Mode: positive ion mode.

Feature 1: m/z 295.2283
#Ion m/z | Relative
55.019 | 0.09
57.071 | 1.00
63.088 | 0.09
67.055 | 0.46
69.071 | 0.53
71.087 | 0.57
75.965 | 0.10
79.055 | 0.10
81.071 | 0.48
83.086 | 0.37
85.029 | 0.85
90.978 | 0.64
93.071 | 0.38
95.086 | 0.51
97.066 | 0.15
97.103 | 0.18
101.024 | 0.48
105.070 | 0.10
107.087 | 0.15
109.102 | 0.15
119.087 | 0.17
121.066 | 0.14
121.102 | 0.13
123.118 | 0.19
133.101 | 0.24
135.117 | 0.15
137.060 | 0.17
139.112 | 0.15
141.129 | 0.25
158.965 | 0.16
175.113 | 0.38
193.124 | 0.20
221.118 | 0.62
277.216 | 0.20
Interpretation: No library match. Formula: undetermined. Low-mass fragments fit 141.129 C9H17O+, 135.117 C10H15+, 133.101 C10H13+, 123.118 C9H15+, 121.102 C9H13+, 121.066 C8H9O+, 119.087 C9H11+, 109.102 C8H13+, 107.087 C8H11+, 105.070 C8H9+, 101.024 C4H5O3+, 97.103 C7H13+, 97.066 C6H9O+, 95.086 C7H11+, 93.071 C7H9+, 85.029 C4H5O2+, 83.086 C6H11+, 81.071 C6H9+, 79.055 C6H7+, 71.087 C5H11+, 69.071 C5H9+, 67.055 C5H7+, 57.071 C4H9+, 55.019 C3H3O+. The spectrum may be mixed. Eluted at 13.1 min. Collision energy 30.

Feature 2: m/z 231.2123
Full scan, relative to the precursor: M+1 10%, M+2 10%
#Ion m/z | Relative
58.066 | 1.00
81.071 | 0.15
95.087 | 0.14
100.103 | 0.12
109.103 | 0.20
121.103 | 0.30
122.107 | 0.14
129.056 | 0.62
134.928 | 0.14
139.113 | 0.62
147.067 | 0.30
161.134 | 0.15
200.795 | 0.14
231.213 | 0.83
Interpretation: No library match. Formula: undetermined. Low-mass fragments fit 161.134 C12H17+, 121.103 C9H13+, 109.103 C8H13+, 81.071 C6H9+. Eluted at 13.1 min. Collision energy 30.

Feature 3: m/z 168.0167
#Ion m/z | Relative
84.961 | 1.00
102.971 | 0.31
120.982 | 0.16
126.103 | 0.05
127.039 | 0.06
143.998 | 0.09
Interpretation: Likely inorganic or metal-containing ion. Confidence 0.80. The spectrum may be mixed. Eluted at 13.2 min. Collision energy 30.

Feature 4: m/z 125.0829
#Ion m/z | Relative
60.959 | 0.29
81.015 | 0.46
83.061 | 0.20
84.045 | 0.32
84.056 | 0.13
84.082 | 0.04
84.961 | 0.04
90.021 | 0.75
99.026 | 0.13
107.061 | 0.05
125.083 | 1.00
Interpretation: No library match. Formula: undetermined. Low-mass fragments fit 84.082 C5H10N+, 84.045 C4H6NO+, 83.061 C4H7N2+. Often a marker: 84.045 (glutamate or glutamine fragment); isomers are possible. The spectrum may be mixed. Eluted at 13.2 min. Collision energy 30.

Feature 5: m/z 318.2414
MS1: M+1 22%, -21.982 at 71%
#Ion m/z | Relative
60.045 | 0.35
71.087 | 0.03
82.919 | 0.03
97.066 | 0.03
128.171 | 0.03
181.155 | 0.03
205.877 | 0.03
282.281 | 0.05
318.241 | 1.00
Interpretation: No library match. Formula: undetermined. Low-mass fragments fit 97.066 C6H9O+, 71.087 C5H11+, 60.045 C2H6NO+. Eluted at 13.2 min. Collision energy 30.

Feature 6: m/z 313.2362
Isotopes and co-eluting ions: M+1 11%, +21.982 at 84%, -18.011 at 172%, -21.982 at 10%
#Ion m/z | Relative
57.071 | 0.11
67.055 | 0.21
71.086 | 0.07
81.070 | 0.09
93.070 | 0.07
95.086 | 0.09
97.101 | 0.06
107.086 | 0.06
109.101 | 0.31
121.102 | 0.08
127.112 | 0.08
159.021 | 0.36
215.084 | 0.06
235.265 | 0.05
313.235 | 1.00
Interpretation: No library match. Formula: undetermined. Low-mass fragments fit 121.102 C9H13+, 109.101 C8H13+, 107.086 C8H11+, 97.101 C7H13+, 95.086 C7H11+, 93.070 C7H9+, 81.070 C6H9+, 71.086 C5H11+, 67.055 C5H7+, 57.071 C4H9+. Eluted at 13.2 min. Collision energy 30.

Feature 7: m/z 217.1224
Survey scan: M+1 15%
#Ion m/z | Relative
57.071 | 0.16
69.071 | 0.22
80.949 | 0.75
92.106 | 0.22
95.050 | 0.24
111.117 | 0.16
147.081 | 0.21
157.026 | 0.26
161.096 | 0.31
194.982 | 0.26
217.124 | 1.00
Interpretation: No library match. Formula: undetermined. Low-mass fragments fit 111.117 C8H15+, 95.050 C6H7O+, 69.071 C5H9+, 57.071 C4H9+. Eluted at 13.3 min. Collision energy 30.

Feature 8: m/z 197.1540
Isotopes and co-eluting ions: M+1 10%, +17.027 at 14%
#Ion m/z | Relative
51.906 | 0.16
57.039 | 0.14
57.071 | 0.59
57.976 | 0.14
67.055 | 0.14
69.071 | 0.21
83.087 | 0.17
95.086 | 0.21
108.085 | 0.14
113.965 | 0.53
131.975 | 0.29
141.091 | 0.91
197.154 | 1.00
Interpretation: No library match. Formula: undetermined. Low-mass fragments fit 95.086 C7H11+, 69.071 C5H9+, 67.055 C5H7+, 57.071 C4H9+. Eluted at 13.3 min. Collision energy 30.

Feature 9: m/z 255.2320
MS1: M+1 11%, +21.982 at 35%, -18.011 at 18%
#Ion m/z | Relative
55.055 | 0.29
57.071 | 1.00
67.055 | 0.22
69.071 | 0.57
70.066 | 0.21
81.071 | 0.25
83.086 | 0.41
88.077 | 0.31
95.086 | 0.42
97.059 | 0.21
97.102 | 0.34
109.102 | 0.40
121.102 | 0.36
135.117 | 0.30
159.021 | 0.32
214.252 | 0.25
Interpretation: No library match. Formula: undetermined. Low-mass fragments fit 109.102 C8H13+, 97.102 C7H13+, 95.086 C7H11+, 83.086 C6H11+, 81.071 C6H9+, 69.071 C5H9+, 67.055 C5H7+, 57.071 C4H9+, 55.055 C4H7+. Eluted at 13.3 min. Collision energy 30.

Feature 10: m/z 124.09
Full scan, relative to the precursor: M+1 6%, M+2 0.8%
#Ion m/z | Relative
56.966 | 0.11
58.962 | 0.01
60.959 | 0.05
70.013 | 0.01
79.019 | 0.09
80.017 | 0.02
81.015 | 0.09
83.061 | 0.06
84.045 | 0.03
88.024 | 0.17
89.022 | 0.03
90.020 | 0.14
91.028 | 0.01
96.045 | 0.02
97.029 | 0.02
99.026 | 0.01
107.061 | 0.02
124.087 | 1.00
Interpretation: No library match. Formula: undetermined. Eluted at 13.3 min. Collision energy 30.

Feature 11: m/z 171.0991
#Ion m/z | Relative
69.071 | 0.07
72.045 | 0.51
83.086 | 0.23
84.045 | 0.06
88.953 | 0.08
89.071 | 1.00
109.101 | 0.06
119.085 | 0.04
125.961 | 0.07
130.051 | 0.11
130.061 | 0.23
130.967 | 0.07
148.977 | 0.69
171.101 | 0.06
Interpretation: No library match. Formula: undetermined. The spectrum may be mixed. Eluted at 13.3 min. Collision energy 30.

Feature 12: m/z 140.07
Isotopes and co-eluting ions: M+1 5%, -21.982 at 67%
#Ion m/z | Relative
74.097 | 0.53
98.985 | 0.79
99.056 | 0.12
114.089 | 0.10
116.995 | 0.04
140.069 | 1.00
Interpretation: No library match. Formula: undetermined. Low-mass fragments fit 99.056 C4H7N2O+, 74.097 C4H12N+. Eluted at 13.3 min. Collision energy 30.

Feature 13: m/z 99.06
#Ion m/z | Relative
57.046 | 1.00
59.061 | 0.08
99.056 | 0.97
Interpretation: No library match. Formula: undetermined. Eluted at 13.3 min. Collision energy 30.

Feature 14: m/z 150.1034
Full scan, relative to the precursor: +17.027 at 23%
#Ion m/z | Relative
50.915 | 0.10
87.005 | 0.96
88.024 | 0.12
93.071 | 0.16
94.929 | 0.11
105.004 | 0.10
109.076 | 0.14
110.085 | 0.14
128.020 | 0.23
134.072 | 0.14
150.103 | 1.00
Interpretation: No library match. Formula: undetermined. Low-mass fragments fit 134.072 C7H8N3+, 109.076 C6H9N2+, 93.071 C7H9+. Eluted at 13.3 min. Collision energy 30.

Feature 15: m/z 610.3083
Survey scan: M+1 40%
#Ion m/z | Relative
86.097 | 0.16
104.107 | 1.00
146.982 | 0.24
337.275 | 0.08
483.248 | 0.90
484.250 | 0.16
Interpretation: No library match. Formula: undetermined. Low-mass fragments fit 104.107 C5H14NO+, 86.097 C5H12N+. Often a marker: 104.107 (choline), 86.097 (leucine or isoleucine immonium); isomers are possible. Eluted at 13.3 min. Collision energy 30.

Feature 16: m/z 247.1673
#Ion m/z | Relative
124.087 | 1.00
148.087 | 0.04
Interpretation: The ion at 124.087 would be the monomer if this is a proton-bound dimer. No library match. Formula: undetermined. Low-mass fragments fit 124.087 C6H10N3+. Eluted at 13.4 min. Collision energy 30.

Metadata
Source: Zea mays
MS platform: Thermo Q Exactive Orbitrap
This injection: material: Maize kernel; treatment: control temperature (normal day / normal night); method: positive mode; time: 16 days after pollination; chromatography: Reversed phase; ACE Excel 2 C18-PFP (100 x 2.1mm, 2um)
Title: 2014 Biotron Experiment Metabolites
Repository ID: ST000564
